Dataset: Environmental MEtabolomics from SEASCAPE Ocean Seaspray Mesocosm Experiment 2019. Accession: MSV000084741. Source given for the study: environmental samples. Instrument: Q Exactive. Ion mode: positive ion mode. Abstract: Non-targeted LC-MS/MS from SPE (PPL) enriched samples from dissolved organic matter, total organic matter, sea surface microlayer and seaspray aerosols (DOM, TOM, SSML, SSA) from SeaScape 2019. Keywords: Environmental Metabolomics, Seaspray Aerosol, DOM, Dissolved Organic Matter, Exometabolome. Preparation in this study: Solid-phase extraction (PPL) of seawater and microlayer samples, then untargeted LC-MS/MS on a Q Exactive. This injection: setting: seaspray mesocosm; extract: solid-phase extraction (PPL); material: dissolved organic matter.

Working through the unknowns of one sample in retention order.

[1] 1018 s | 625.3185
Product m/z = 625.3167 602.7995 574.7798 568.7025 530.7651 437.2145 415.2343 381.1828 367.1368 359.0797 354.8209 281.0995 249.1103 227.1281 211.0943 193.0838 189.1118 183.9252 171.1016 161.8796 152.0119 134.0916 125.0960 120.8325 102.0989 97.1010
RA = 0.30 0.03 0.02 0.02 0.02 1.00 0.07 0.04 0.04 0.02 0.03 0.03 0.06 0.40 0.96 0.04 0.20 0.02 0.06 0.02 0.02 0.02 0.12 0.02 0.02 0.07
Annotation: Tentative composition C30H50NaO12+.
Peak assignments: m/z 97.1010 C7H13+; m/z 125.0960 C8H13O+; m/z 171.1016 C9H15O3+; m/z 189.1118 C9H17O4+; m/z 211.0943 C9H16NaO4+; m/z 227.1281 C12H19O4+; m/z 437.2145 C21H34NaO8+; m/z 625.3167 C30H50NaO12+ precursor

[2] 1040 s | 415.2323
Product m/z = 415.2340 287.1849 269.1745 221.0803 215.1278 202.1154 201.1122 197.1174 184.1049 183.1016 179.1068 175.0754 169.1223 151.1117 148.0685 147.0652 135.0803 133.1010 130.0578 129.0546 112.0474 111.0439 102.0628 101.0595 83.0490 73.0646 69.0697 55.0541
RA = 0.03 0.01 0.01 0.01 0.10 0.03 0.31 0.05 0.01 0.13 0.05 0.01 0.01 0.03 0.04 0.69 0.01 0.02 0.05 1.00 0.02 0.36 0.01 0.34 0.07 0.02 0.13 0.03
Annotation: Likely formula C21H34O8 ([M+H]+, ion C21H35O8+).
Peak assignments: m/z 69.0697 C5H9+; m/z 83.0490 C5H7O+; m/z 101.0595 C5H9O2+; m/z 111.0439 C6H7O2+; m/z 129.0546 C6H9O3+; m/z 147.0652 C6H11O4+; m/z 179.1068 C11H15O2+; m/z 183.1016 C10H15O3+; m/z 197.1174 C11H17O3+; m/z 201.1122 C10H17O4+; m/z 215.1278 C11H19O4+; m/z 415.2340 C21H35O8+ precursor

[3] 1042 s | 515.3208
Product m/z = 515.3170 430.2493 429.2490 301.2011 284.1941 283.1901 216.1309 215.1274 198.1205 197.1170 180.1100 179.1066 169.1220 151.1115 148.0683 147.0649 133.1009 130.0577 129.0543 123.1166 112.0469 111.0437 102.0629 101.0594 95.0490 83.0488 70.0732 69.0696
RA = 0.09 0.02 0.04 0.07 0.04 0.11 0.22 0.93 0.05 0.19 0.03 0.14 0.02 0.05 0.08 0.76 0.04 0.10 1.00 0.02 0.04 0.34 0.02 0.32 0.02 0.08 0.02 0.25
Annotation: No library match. Formula candidates: C27H47O9+ (score 0.73, explains 78%). If right, neutral C27H46O9, [M+H]+. Assuming C27H47O9+: peaks explained: 301.2011 C16H29O5+, 283.1901 C16H27O4+, 215.1274 C11H19O4+, 197.1170 C11H17O3+, 179.1066 C11H15O2+, 151.1115 C10H15O+, 147.0649 C6H11O4+, 129.0543 C6H9O3+, 111.0437 C6H7O2+, 101.0594 C5H9O2+, 83.0488 C5H7O+, 69.0696 C5H9+.

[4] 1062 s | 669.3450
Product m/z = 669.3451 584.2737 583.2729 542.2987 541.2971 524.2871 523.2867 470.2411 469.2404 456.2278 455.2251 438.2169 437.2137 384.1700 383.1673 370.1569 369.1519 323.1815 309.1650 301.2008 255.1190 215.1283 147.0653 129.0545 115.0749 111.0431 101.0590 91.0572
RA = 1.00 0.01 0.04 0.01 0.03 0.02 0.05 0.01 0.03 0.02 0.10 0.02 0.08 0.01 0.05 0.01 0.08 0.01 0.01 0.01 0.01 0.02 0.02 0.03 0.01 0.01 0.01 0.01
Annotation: Likely formula C32H54O13 ([M+Na]+, ion C32H54NaO13+).
Peak assignments: m/z 101.0590 C5H9O2+; m/z 111.0431 C6H7O2+; m/z 115.0749 C6H11O2+; m/z 129.0545 C6H9O3+; m/z 147.0653 C6H11O4+; m/z 255.1190 C11H20NaO5+; m/z 301.2008 C16H29O5+; m/z 323.1815 C16H28NaO5+; m/z 369.1519 C16H26NaO8+; m/z 383.1673 C17H28NaO8+; m/z 437.2137 C21H34NaO8+; m/z 455.2251 C21H36NaO9+; m/z 469.2404 C22H38NaO9+; m/z 523.2867 C26H44NaO9+; m/z 541.2971 C26H46NaO10+; m/z 669.3451 C32H54NaO13+ precursor

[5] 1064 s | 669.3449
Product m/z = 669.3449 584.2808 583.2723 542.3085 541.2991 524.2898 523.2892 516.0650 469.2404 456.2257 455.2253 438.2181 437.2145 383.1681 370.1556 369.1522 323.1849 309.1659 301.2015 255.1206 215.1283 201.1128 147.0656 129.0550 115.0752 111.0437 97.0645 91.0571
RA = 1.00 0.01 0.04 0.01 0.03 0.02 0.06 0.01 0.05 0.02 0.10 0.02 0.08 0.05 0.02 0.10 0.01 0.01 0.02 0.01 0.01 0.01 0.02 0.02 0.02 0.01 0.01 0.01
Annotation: Likely formula C32H54O13 ([M+Na]+, ion C32H54NaO13+).
Peak assignments: m/z 97.0645 C6H9O+; m/z 111.0437 C6H7O2+; m/z 115.0752 C6H11O2+; m/z 129.0550 C6H9O3+; m/z 147.0656 C6H11O4+; m/z 255.1206 C11H20NaO5+; m/z 309.1659 C15H26NaO5+; m/z 323.1849 C18H27O5+; m/z 369.1522 C16H26NaO8+; m/z 383.1681 C19H27O8+; m/z 437.2145 C21H34NaO8+; m/z 469.2404 C22H38NaO9+; m/z 523.2892 C28H43O9+; m/z 541.2991 C28H45O10+; m/z 669.3449 C32H54NaO13+ precursor

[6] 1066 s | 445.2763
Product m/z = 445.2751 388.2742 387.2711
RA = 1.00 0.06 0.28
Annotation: Tentative composition C21H42NaO8+.
Peak assignments: m/z 387.2711 C19H40NaO6+ (C2H2O2 lost); m/z 445.2751 C21H42NaO8+ precursor

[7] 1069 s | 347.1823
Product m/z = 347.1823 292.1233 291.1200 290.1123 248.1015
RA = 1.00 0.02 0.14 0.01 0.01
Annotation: Tentative composition C18H28NaO5+.
Peak assignments: m/z 291.1200 C14H20NaO5+ (C4H8 lost); m/z 347.1823 C18H28NaO5+ precursor

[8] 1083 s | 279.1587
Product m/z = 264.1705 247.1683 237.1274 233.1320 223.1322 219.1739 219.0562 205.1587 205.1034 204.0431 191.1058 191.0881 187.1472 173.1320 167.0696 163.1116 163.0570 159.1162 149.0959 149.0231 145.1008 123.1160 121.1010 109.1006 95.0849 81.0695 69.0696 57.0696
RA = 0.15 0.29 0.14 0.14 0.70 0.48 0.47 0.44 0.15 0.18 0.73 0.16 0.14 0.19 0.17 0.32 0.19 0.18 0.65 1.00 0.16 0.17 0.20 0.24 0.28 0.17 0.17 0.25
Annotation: Likely formula C16H22O4 ([M+H]+, ion C16H23O4+).
Peak assignments: m/z 57.0696 C4H9+; m/z 69.0696 C5H9+; m/z 81.0695 C6H9+; m/z 95.0849 C7H11+; m/z 109.1006 C8H13+; m/z 121.1010 C9H13+; m/z 123.1160 C9H15+; m/z 145.1008 C11H13+; m/z 149.0231 C8H5O3+; m/z 149.0959 C10H13O+; m/z 159.1162 C12H15+; m/z 163.1116 C11H15O+; m/z 167.0696 C9H11O3+; m/z 173.1320 C13H17+; m/z 187.1472 C14H19+ (C2H4O4 lost); m/z 191.1058 C12H15O2+ (C4H8O2 lost); m/z 205.1587 C14H21O+ (C2H2O3 lost); m/z 223.1322 C13H19O3+ (C3H4O lost)
Candidates for C16H22O4 [M+H]+, with the chance of each: 0.20 Dibutyl phthalate, CCCCOC(=O)c1ccccc1C(=O)OCCCC; 0.09 Diisobutyl phthalate, CC(C)COC(=O)c1ccccc1C(=O)OCC(C)C; 0.03 Di-tert-butyl phthalate, CC(C)(C)OC(=O)c1ccccc1C(=O)OC(C)(C)C; 0.68 other

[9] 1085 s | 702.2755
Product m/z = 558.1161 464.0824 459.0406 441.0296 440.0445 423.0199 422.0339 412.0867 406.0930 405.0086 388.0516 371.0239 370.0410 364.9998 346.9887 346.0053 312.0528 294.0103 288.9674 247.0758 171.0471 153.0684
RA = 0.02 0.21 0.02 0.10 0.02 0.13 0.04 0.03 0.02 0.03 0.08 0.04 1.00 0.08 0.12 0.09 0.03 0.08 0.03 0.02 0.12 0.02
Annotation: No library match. Formula: undetermined.

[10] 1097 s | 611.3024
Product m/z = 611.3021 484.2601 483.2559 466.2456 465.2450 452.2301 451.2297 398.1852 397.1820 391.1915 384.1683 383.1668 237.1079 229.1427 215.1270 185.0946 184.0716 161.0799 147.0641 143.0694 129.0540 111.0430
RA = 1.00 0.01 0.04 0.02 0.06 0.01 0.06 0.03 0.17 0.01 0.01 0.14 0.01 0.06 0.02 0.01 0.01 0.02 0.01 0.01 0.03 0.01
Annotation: Likely formula C29H48O12 ([M+Na]+, ion C29H48NaO12+).
Peak assignments: m/z 111.0430 C6H7O2+; m/z 129.0540 C6H9O3+; m/z 143.0694 C7H11O3+; m/z 147.0641 C6H11O4+; m/z 161.0799 C7H13O4+; m/z 215.1270 C11H19O4+; m/z 229.1427 C12H21O4+; m/z 383.1668 C17H28NaO8+; m/z 397.1820 C18H30NaO8+; m/z 451.2297 C22H36NaO8+; m/z 465.2450 C23H38NaO8+; m/z 483.2559 C23H40NaO9+; m/z 611.3021 C29H48NaO12+ precursor

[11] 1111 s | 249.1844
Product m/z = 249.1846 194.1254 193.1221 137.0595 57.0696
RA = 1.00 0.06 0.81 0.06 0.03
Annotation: [M+H]+ of C16H24O2, probably 3',5'-Bis(tert-butyl)-4'-hydroxyacetophenone, CC(=O)c1cc(C(C)(C)C)c(O)c(C(C)(C)C)c1.
Peak assignments: m/z 137.0595 C8H9O2+; m/z 193.1221 C12H17O2+ (C4H8 lost); m/z 249.1846 C16H25O2+ precursor
Candidates for C16H24O2 [M+H]+, with the chance of each: 0.86 3',5'-Bis(tert-butyl)-4'-hydroxyacetophenone, CC(=O)c1cc(C(C)(C)C)c(O)c(C(C)(C)C)c1; 0.04 1-(3,5-dibutyl-4-hydroxyphenyl)ethanone, CCCCc1cc(C(C)=O)cc(CCCC)c1O; 0.10 other

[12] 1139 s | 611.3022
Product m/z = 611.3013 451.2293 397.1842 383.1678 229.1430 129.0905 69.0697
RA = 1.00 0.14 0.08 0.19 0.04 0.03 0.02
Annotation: Likely formula C29H48O12 ([M+Na]+, ion C29H48NaO12+). A better scan would help confirm this.
Peak assignments: m/z 69.0697 C5H9+; m/z 129.0905 C7H13O2+; m/z 229.1430 C12H21O4+; m/z 383.1678 C17H28NaO8+; m/z 397.1842 C20H29O8+; m/z 451.2293 C22H36NaO8+; m/z 611.3013 C29H48NaO12+ precursor

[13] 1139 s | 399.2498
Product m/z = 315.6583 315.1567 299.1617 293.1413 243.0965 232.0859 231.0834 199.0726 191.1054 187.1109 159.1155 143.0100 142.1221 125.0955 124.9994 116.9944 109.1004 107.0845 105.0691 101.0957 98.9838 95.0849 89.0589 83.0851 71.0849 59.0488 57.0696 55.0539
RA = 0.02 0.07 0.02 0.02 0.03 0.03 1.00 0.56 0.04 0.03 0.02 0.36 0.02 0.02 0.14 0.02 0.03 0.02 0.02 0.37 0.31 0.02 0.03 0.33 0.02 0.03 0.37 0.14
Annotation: [M+H]+ of C18H39O7P, probably Tri(butoxyethyl)phosphate, CCCCOCCOP(=O)(OCCOCCCC)OCCOCCCC. Likely class: Organic phosphoric acids and derivatives.
Peak assignments: m/z 55.0539 C4H7+; m/z 57.0696 C4H9+; m/z 83.0851 C6H11+; m/z 98.9838 H4O4P+; m/z 101.0957 C6H13O+; m/z 124.9994 C2H6O4P+; m/z 143.0100 C2H8O5P+; m/z 191.1054 C12H15O2+; m/z 199.0726 C6H16O5P+; m/z 315.1567 C12H28O7P+ (C6H12 lost)
Candidates for C18H39O7P [M+H]+, with the chance of each: 0.79 Tri(butoxyethyl)phosphate, CCCCOCCOP(=O)(OCCOCCCC)OCCOCCCC; 0.06 tris[2-(2-methylpropoxy)ethyl] phosphate, CC(C)COCCOP(=O)(OCCOCC(C)C)OCCOCC(C)C; 0.03 tris(2-butan-2-yloxyethyl) phosphate, CCC(C)OCCOP(=O)(OCCOC(C)CC)OCCOC(C)CC; 0.03 tris[2-[(2-methylpropan-2-yl)oxy]ethyl] phosphate, CC(C)(C)OCCOP(=O)(OCCOC(C)(C)C)OCCOC(C)(C)C; 0.09 other

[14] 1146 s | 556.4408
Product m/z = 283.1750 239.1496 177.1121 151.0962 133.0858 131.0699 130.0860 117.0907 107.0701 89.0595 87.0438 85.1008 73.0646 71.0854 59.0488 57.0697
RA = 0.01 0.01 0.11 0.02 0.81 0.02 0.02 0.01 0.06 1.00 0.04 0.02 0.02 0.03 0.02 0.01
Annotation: [M+NH4]+ of C28H58O9; a weak lead is Octaethylene glycol monododecyl ether, CCCCCCCCCCCCOCCOCCOCCOCCOCCOCCOCCOCCO or something close to it. Likely class: Organooxygen compounds.
Peak assignments: m/z 87.0438 C4H7O2+; m/z 89.0595 C4H9O2+; m/z 107.0701 C4H11O3+; m/z 133.0858 C6H13O3+; m/z 177.1121 C8H17O4+
Candidates for C28H58O9 [M+NH4]+, with the chance of each: 0.56 Octaethylene glycol monododecyl ether, CCCCCCCCCCCCOCCOCCOCCOCCOCCOCCOCCOCCO; 0.44 other

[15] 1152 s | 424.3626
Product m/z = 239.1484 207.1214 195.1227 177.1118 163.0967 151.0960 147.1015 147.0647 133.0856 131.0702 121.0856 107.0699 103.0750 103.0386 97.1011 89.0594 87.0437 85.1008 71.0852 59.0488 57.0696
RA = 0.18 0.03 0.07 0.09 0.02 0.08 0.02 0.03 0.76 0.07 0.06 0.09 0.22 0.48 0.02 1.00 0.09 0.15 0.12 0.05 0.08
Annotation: [M+NH4]+ of C22H46O6; a weak lead is Laureth-5, CCCCCCCCCCCCOCCOCCOCCOCCOCCO or something close to it. Likely class: Organooxygen compounds.
Peak assignments: m/z 57.0696 C4H9+; m/z 59.0488 C3H7O+; m/z 71.0852 C5H11+; m/z 85.1008 C6H13+; m/z 87.0437 C4H7O2+; m/z 103.0386 C4H7O3+; m/z 103.0750 C5H11O2+; m/z 107.0699 C4H11O3+; m/z 121.0856 C5H13O3+; m/z 131.0702 C6H11O3+; m/z 151.0960 C6H15O4+; m/z 195.1227 C8H19O5+; m/z 239.1484 C10H23O6+
Candidates for C22H46O6 [M+NH4]+, with the chance of each: 0.61 Laureth-5, CCCCCCCCCCCCOCCOCCOCCOCCOCCO; 0.09 CCCCCCCCCCC(C)OCCOCCOCCOCCOCCO; 0.04 CCCCCCCCC(C)CCOCCOCCOCCOCCOCCO; 0.26 other
